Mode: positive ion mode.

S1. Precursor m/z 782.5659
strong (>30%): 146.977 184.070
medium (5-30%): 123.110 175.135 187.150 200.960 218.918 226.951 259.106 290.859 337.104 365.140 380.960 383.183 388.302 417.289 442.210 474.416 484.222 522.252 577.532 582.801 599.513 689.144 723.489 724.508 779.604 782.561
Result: Ion formula probably C44H81NO8P+. Elutes at 676 s.

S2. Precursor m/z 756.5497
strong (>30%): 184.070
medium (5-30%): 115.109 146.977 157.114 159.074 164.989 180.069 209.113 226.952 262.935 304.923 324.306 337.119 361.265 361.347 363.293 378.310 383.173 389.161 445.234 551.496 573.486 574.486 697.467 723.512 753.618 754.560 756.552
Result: Ion formula probably C42H79NO8P+. Elutes at 699 s.

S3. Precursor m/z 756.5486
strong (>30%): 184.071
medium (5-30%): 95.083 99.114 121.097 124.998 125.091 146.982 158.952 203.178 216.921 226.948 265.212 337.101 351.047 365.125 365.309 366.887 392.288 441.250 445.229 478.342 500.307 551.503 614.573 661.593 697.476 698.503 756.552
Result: Precursor loses C3H9N to 697.476. Fragments with one fitting formula: 121.097 C4H13N2O2+. Elutes at 730 s.

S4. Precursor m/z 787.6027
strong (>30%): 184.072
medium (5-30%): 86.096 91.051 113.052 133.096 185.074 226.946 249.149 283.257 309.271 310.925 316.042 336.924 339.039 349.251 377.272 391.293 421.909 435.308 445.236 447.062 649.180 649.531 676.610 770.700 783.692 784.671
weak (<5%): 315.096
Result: Fragments with one fitting formula: 133.096 C5H13N2O2+, 86.096 C5H12N+. Elutes at 747 s.

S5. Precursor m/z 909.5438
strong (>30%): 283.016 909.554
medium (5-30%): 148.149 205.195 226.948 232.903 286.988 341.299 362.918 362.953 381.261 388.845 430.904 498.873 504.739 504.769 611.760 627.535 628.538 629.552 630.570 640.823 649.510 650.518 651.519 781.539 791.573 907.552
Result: Probably PI 38:4, C47H83O13P, as [M+Na]+. Elutes at 791 s.
Peak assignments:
629.552 C41H73O4+
627.535 C41H71O4+
205.195 C15H25+

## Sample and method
Acquired on: maXis
Study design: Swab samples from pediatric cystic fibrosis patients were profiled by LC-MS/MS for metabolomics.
Run details: run type: pooled QC; method: maXis LC-MS/MS
Dataset: Pediatric CF samples
